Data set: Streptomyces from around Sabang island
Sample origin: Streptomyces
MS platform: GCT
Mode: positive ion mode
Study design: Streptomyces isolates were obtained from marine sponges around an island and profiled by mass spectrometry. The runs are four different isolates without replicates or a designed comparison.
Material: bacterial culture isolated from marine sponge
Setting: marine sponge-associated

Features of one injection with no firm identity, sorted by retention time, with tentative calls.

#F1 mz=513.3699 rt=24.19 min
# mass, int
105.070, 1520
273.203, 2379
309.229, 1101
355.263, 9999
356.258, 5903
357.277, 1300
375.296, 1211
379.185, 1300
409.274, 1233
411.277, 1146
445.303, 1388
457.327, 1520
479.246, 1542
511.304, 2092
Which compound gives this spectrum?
Small ions: 105.070 C8H9+. Formula: undetermined. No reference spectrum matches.

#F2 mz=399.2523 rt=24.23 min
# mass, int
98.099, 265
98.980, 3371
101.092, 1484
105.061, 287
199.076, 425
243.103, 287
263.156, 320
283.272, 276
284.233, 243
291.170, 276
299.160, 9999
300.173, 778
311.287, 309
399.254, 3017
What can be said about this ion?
The ion is C18H40O7P+. This scan alone may not settle the call.

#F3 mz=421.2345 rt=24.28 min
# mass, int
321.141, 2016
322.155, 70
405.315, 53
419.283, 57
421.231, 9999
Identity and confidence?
The ion is C18H39NaO7P+. Another ion of the same compound would help confirm this.

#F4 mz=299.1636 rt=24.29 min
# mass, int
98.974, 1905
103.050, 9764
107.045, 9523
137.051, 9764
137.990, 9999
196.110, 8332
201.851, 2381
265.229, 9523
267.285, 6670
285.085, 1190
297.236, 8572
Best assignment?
The ion is C12H28O6P+. May be an in-source fragment.

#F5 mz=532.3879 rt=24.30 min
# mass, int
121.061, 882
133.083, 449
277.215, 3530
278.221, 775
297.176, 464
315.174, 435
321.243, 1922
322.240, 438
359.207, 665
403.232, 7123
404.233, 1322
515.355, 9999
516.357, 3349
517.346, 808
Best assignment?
The ion is C28H54NO8+. Class: Benzene and substituted derivatives.
Peak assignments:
m/z 277.215 C18H29O2+
m/z 359.207 C18H31O7+
m/z 403.232 C20H35O8+

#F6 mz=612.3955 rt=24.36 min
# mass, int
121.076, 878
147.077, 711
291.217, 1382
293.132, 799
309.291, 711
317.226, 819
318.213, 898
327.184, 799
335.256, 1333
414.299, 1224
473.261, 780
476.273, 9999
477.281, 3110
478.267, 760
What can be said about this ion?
Small ions: 147.077 C5H11N2O3+, 121.076 C7H9N2+. Formula: undetermined. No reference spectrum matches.

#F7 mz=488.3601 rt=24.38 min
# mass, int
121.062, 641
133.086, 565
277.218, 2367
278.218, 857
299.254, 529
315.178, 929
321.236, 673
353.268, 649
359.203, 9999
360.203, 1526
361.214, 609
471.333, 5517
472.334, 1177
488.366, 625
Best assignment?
Tentative composition C26H50NO7+. This spectrum alone may not be enough to confirm it.

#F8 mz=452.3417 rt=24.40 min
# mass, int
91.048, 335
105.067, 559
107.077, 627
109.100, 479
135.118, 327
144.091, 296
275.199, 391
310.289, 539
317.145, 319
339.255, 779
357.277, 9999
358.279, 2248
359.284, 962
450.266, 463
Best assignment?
Tentative composition C26H46NO5+.
Possible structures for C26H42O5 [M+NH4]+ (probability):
CC(=O)OC1CCC2(C)C(C1)CC(O)C1C2CCC2(C)C(C(C)CCC(=O)O)CCC12: 18%
CC(=O)OC1CC2CC(O)CCC2(C)C2CCC3(C)C(C(C)CCC(=O)O)CCC3C12: 9%
CC(=O)OC1CCC2(C)C3CCC4(C)C(C(C)CCC(=O)O)CCC4C3CCC2(O)C1: 3%
something else: 70%
Peak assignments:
m/z 339.255 C20H35O4+
m/z 357.277 C24H37O2+

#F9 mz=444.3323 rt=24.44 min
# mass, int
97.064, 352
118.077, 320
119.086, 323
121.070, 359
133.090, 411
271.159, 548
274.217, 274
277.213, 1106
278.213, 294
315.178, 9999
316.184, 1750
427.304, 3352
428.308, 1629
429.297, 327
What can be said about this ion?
The ion is C24H46NO6+.

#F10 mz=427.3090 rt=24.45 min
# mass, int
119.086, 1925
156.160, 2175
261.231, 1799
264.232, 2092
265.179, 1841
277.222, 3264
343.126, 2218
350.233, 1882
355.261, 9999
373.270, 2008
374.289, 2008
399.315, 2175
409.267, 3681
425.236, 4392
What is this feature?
Tentative composition C24H43O6+. Another ion of the same compound would help confirm this. Some main peaks are unassigned, so the spectrum may be mixed.

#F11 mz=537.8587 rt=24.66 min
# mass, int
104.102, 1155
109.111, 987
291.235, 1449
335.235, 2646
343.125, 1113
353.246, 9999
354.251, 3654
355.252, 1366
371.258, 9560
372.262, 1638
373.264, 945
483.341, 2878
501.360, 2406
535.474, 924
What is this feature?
Formula: undetermined. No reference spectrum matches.

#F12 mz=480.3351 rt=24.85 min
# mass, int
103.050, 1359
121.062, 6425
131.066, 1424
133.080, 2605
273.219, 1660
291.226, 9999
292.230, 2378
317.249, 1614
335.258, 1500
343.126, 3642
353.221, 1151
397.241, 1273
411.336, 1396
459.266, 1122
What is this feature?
Tentative composition C27H46NO6+. Some main peaks are unassigned, so the spectrum may be mixed.

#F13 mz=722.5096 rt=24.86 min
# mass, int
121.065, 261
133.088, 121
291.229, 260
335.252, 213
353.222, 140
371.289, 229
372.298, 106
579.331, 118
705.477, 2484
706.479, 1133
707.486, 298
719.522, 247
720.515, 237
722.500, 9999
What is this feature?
Candidate ion formulas, none certain: C39H74NNaO7P+ (score 0.11, explains 84%). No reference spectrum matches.

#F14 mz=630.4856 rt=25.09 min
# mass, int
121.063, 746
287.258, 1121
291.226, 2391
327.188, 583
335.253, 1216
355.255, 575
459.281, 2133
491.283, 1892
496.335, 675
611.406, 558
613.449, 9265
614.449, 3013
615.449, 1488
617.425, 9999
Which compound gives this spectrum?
Tentative composition C31H68NO11+.

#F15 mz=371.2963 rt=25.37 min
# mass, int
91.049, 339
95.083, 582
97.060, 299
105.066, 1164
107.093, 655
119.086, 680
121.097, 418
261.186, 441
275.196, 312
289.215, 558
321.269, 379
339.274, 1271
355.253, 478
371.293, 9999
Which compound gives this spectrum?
Tentative composition C25H39O2+.
